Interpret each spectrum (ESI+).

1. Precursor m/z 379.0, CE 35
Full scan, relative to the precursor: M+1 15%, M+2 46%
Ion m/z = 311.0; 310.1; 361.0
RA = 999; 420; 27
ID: Likely inorganic or metal-containing ion. A better scan would help confirm this. It comes off at 598 s.

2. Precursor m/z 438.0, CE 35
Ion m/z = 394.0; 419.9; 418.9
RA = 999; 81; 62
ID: Likely inorganic or metal-containing ion. A better scan would help confirm this. It comes off at 630 s.

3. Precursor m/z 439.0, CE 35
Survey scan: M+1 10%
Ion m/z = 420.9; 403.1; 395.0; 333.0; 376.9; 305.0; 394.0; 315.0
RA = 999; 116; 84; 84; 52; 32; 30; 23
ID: Likely inorganic or metal-containing ion. It comes off at 631 s.

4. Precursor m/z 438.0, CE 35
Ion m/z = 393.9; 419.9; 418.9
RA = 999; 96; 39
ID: Likely inorganic or metal-containing ion. It comes off at 633 s.

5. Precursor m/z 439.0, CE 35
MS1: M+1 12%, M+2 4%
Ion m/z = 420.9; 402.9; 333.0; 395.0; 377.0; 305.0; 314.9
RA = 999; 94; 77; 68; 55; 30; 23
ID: Likely inorganic or metal-containing ion. A better scan would help confirm this. It comes off at 633 s.

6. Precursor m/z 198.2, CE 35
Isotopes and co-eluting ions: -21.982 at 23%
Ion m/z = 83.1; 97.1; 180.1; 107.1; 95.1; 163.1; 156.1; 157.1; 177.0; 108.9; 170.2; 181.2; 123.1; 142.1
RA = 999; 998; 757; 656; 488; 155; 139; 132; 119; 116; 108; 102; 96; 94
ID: Ion formula probably C12H24NO+. The call may need more than this one scan. It comes off at 610 s.

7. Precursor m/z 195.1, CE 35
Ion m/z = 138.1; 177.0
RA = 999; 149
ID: Ion formula probably C8H11N4O2+. A better scan would help confirm this. It comes off at 594 s.

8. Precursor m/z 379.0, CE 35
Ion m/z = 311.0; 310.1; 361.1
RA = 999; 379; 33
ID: Likely inorganic or metal-containing ion. A better scan would help confirm this. It comes off at 574 s.

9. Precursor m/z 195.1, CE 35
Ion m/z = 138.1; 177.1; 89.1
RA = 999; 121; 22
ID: Ion formula probably C8H11N4O2+. A better scan would help confirm this. It comes off at 591 s.

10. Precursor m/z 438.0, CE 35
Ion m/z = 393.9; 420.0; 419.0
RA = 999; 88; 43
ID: Likely inorganic or metal-containing ion. It comes off at 637 s.

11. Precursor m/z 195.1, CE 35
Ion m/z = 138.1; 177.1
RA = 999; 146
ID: Ion formula probably C8H11N4O2+. A better scan would help confirm this. It comes off at 573 s.

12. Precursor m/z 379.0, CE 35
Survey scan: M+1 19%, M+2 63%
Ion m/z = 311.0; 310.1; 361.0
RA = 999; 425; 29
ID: Likely inorganic or metal-containing ion. A better scan would help confirm this. It comes off at 580 s.

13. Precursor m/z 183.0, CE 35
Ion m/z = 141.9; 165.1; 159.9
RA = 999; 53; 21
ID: Likely inorganic or metal-containing ion. It comes off at 610 s.

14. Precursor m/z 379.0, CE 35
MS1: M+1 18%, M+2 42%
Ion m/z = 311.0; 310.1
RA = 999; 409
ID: Likely inorganic or metal-containing ion. A better scan would help confirm this. It comes off at 615 s.

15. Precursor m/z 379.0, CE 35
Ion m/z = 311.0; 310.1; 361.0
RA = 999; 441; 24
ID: Likely inorganic or metal-containing ion. A better scan would help confirm this. It comes off at 602 s.

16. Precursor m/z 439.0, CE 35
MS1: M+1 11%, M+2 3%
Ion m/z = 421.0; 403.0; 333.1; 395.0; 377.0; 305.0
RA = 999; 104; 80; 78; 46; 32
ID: Likely inorganic or metal-containing ion. A better scan would help confirm this. It comes off at 638 s.

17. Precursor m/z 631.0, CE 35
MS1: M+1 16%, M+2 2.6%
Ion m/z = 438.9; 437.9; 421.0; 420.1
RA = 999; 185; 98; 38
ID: Likely inorganic or metal-containing ion. A better scan would help confirm this. It comes off at 633 s.

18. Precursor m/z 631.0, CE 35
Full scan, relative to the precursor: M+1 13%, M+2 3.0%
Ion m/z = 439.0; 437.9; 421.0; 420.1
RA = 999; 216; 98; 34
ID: Likely inorganic or metal-containing ion. A better scan would help confirm this. It comes off at 638 s.

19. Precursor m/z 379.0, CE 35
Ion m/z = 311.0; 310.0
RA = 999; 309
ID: Likely inorganic or metal-containing ion. A better scan would help confirm this. It comes off at 578 s.

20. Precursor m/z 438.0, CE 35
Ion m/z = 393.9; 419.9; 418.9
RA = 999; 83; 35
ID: Likely inorganic or metal-containing ion. A better scan would help confirm this. It comes off at 638 s.

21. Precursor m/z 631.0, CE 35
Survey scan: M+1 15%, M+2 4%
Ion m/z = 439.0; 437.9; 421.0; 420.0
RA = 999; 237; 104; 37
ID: Likely inorganic or metal-containing ion. A better scan would help confirm this. It comes off at 636 s.

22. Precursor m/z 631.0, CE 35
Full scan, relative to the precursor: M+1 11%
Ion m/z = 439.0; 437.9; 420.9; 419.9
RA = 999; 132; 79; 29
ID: Likely inorganic or metal-containing ion. A better scan would help confirm this. It comes off at 632 s.

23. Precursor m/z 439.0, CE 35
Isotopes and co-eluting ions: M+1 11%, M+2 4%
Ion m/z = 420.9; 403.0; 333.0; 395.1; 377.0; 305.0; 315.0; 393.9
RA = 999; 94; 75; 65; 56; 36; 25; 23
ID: Likely inorganic or metal-containing ion. A better scan would help confirm this. It comes off at 640 s.

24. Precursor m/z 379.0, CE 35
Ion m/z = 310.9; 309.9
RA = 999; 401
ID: Likely inorganic or metal-containing ion. A better scan would help confirm this. It comes off at 608 s.

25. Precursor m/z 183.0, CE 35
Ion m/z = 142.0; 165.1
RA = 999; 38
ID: Likely inorganic or metal-containing ion. It comes off at 605 s.

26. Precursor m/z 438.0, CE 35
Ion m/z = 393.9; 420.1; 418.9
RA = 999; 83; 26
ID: Likely inorganic or metal-containing ion. It comes off at 635 s.

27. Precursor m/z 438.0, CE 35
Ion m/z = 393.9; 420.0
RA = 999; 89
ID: Likely inorganic or metal-containing ion. A better scan would help confirm this. It comes off at 632 s.

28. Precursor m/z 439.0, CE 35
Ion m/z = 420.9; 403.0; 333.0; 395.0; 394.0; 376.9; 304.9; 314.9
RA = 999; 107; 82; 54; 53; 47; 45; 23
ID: Likely inorganic or metal-containing ion. A better scan would help confirm this. It comes off at 578 s.

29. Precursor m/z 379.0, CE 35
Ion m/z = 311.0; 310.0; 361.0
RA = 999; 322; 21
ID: Likely inorganic or metal-containing ion. A better scan would help confirm this. It comes off at 610 s.

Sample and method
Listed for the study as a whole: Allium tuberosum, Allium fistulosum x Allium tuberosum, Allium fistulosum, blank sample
MS platform: LTQ-FT (Thermo Fisher Scientific)
Run details: tissue: leaf; cultivar: Kinumidori; organism: Allium tuberosum
Dataset: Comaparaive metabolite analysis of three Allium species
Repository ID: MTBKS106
